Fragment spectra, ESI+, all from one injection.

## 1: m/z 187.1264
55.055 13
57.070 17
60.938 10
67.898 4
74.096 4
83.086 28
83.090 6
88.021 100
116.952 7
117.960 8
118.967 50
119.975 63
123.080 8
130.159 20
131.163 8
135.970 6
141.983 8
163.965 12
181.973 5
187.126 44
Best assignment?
[M+H]+ of C9H18N2S, probably 3-cyclohexyl-1,1-dimethylthiourea, CN(C)C(=S)NC1CCCCC1. Estimated probability 0.72. Eluted at 5.0 min.
Structure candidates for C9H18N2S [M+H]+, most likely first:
3-cyclohexyl-1,1-dimethylthiourea, CN(C)C(=S)NC1CCCCC1, p=0.72
something else, p=0.28
Peak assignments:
m/z 187.126 C9H19N2S+ (precursor)
m/z 88.021 C3H6NS+ (C6H13N lost)
m/z 83.086 C6H11+ (*C1CCCCC1)
m/z 74.096 C4H12N+ (C5H7NS lost)
m/z 57.070 C4H9+ (C5H10N2S lost)
m/z 55.055 C4H7+ (C5H12N2S lost)

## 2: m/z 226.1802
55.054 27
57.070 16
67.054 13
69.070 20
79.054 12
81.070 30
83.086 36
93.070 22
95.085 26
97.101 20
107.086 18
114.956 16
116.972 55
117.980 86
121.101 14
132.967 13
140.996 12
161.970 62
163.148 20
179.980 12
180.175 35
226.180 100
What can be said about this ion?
Ion formula probably C13H24NO2+. Estimated probability 0.81. Eluted at 5.4 min.
Structure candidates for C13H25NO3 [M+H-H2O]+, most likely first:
13-amino-13-oxotridecanoic acid, NC(=O)CCCCCCCCCCCC(=O)O (in silico), p=0.11
something else, p=0.89
Peak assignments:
m/z 226.180 C13H24NO2+ (precursor)
m/z 180.175 C12H22N+ (CH2O2 lost)
m/z 163.148 C12H19+ (CH5NO2 lost)
m/z 121.101 C9H13+ (C4H11NO2 lost)
m/z 107.086 C8H11+ (C5H13NO2 lost)
m/z 97.101 C7H13+ (C6H11NO2 lost)
m/z 95.085 C7H11+ (C6H13NO2 lost)
m/z 93.070 C7H9+ (C6H15NO2 lost)
m/z 83.086 C6H11+ (C7H13NO2 lost)
m/z 81.070 C6H9+ (C7H15NO2 lost)
m/z 79.054 C6H7+ (C7H17NO2 lost)
m/z 69.070 C5H9+ (C8H15NO2 lost)
m/z 67.054 C5H7+ (C8H17NO2 lost)
m/z 57.070 C4H9+ (C9H15NO2 lost)
m/z 55.054 C4H7+ (C9H17NO2 lost)

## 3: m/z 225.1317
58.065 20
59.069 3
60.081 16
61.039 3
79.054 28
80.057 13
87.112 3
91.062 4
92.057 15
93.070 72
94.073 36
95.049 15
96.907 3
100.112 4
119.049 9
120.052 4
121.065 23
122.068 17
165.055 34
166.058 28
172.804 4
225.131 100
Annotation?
Neutral losses: C3H9N to 166.058. Low-mass fragments fit 121.065 C8H9O+, 100.112 C6H14N+, 95.049 C6H7O+, 93.070 C7H9+, 79.054 C6H7+, 60.081 C3H10N+, 58.065 C3H8N+. Formula: undetermined. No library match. Eluted at 4.6 min.

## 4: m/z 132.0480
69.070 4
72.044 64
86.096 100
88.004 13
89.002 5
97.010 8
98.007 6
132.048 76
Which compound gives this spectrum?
The ion is C5H10NOS+. May be an in-source fragment. Eluted at 5.1 min.

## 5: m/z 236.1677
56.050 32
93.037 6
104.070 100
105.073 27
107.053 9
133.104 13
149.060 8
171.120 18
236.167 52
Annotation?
Candidate ion formulas, none certain: C11H26NO2S+, score 0.81. Top candidate: [M+H]+ of C11H25NO2S. Assuming C11H26NO2S+: peaks explained: 171.120 C10H19S+, 133.104 C7H17S+, 107.053 C4H11OS+, 104.070 C4H10NO2+, 93.037 C3H9OS+, 56.050 C3H6N+. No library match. Eluted at 4.7 min.

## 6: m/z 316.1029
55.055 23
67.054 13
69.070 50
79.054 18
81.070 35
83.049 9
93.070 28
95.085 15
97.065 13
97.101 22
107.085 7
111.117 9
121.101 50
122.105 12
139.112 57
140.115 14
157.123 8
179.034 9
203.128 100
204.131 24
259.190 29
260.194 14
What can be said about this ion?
Low-mass fragments fit 157.123 C9H17O2+, 111.117 C8H15+, 107.085 C8H11+, 97.101 C7H13+, 97.065 C6H9O+, 95.085 C7H11+, 93.070 C7H9+, 83.049 C5H7O+, 81.070 C6H9+, 79.054 C6H7+, 69.070 C5H9+, 67.054 C5H7+, 55.055 C4H7+. Formula: undetermined. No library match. Eluted at 5.2 min.

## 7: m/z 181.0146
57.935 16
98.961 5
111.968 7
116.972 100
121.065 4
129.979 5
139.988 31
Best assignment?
Reads as inorganic or metal-containing ion. Estimated probability 0.80. Eluted at 4.8 min.

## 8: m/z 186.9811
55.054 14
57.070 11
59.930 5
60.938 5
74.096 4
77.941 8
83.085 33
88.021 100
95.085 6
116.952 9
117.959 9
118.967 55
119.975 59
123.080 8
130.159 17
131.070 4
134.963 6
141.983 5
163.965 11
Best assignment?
Reads as inorganic or metal-containing ion. Estimated probability 0.80. Eluted at 5.1 min.

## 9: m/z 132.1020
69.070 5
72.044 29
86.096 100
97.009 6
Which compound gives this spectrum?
Tentatively Leucine, CC(C)CC(N)C(=O)O or a related isomer (C6H13NO2, [M+H]+). Class: Carboxylic acids and derivatives. Estimated probability 0.68. Eluted at 4.5 min.
Structure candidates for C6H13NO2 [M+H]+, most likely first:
Leucine, CC(C)CC(N)C(=O)O, p=0.68
Isoleucine, CCC(C)C(N)C(=O)O, p=0.04
something else, p=0.28
Peak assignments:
m/z 86.096 C5H12N+ (CH2O2 lost)
m/z 72.044 C3H6NO+ (C3H8O lost)
m/z 69.070 C5H9+ (CH5NO2 lost)

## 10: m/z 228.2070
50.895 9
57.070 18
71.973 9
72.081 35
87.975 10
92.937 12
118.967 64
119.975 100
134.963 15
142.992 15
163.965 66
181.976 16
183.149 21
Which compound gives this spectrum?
Ion formula probably C12H26N3O+. The call may need more than this one scan. Eluted at 4.9 min.

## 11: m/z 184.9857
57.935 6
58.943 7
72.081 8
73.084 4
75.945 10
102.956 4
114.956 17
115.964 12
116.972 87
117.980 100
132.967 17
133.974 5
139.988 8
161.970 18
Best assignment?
Reads as inorganic or metal-containing ion. Estimated probability 0.80. Eluted at 4.9 min.

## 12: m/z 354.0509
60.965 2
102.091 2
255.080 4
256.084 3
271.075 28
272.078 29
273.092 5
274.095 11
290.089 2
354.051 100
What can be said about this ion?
Neutral losses: SO3 to 274.095. Low-mass fragments fit 102.091 C5H12NO+. Formula: undetermined. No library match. Eluted at 4.6 min.

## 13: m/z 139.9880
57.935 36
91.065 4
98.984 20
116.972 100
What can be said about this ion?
Reads as inorganic or metal-containing ion. Estimated probability 0.80. Eluted at 4.8 min.

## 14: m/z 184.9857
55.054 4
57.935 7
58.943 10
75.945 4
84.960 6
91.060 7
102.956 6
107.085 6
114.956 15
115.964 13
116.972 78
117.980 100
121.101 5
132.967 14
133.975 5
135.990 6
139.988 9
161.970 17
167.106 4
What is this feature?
Reads as inorganic or metal-containing ion. Estimated probability 0.80. Eluted at 4.5 min.

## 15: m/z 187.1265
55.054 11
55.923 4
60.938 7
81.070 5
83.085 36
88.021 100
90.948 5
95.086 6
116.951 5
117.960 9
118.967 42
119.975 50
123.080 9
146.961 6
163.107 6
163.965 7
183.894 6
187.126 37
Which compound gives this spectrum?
[M+H]+ of C9H18N2S, probably 3-cyclohexyl-1,1-dimethylthiourea, CN(C)C(=S)NC1CCCCC1. Estimated probability 0.72. Eluted at 4.6 min.
Structure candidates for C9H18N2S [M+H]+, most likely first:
3-cyclohexyl-1,1-dimethylthiourea, CN(C)C(=S)NC1CCCCC1, p=0.72
something else, p=0.28
Peak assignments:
m/z 187.126 C9H19N2S+ (precursor)
m/z 95.086 C7H11+ (C2H8N2S lost)
m/z 88.021 C3H6NS+ (C6H13N lost)
m/z 83.085 C6H11+ (*C1CCCCC1)
m/z 81.070 C6H9+ (C3H10N2S lost)
m/z 55.054 C4H7+ (C5H12N2S lost)

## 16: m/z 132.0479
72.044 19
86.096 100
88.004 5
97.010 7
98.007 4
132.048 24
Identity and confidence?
Low-mass fragments fit 72.044 C3H6NO+. Formula: undetermined. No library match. Eluted at 4.5 min.

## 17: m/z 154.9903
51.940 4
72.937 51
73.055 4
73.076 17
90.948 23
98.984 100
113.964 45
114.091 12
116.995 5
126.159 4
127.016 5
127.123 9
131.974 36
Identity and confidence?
Reads as inorganic or metal-containing ion. Estimated probability 0.80. Eluted at 4.8 min.

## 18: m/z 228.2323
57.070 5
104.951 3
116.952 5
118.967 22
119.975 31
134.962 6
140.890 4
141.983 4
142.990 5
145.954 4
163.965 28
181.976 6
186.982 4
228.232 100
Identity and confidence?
Reads as inorganic or metal-containing ion. Estimated probability 0.80. Eluted at 5.1 min.

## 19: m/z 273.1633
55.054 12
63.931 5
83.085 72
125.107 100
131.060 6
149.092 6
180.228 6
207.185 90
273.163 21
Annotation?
Ion formula probably C13H25N2O2S+. Estimated probability 0.64. Eluted at 5.1 min.
Structure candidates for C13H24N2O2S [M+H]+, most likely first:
(cyclohexylamino)-cyclohexyliminomethanesulfinic acid, O=S(O)C(=NC1CCCCC1)NC1CCCCC1, p=0.42
something else, p=0.58
Peak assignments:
m/z 273.163 C13H25N2O2S+ (precursor)
m/z 207.185 C13H23N2+ (H2O2S lost)
m/z 131.060 C8H7N2+ (C5H18O2S lost)
m/z 125.107 C7H13N2+ (C6H12O2S lost)
m/z 83.085 C6H11+ (C7H14N2O2S lost)
m/z 55.054 C4H7+

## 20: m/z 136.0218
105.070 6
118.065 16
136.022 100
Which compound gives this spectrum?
Ion formula probably C7H6NS+. This scan alone may not settle the call. Eluted at 5.1 min.

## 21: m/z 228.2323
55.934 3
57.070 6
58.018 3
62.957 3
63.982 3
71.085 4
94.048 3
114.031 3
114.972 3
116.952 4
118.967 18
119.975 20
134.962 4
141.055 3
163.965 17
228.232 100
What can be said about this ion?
Reads as inorganic or metal-containing ion. Estimated probability 0.80. Eluted at 4.7 min.

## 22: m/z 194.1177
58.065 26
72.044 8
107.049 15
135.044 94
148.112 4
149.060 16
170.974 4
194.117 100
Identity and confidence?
[M]+ of C11H16NO2; best candidate, uncertain: (4-carboxyphenyl)methyl-trimethylazanium, C[N+](C)(C)Cc1ccc(C(=O)O)cc1. Estimated probability 0.55. Eluted at 4.6 min.
Structure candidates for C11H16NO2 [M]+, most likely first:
(4-carboxyphenyl)methyl-trimethylazanium, C[N+](C)(C)Cc1ccc(C(=O)O)cc1, p=0.55
(3-carboxyphenyl)methyl-trimethylazanium, C[N+](C)(C)Cc1cccc(C(=O)O)c1, p=0.06
something else, p=0.39
Peak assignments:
m/z 194.117 C11H16NO2+ (precursor)
m/z 149.060 C9H9O2+ (C2H7N lost)
m/z 148.112 C10H14N+ (CH2O2 lost)
m/z 135.044 C8H7O2+ (C3H9N lost)
m/z 107.049 C7H7O+ (C4H9NO lost)
m/z 72.044 C3H6NO+ (C8H10O lost)
m/z 58.065 C3H8N+ (C8H8O2 lost)

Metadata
Acquired on: Q Exactive
Run type: blank
Study: BAAT knockout mouse metabolome
MassIVE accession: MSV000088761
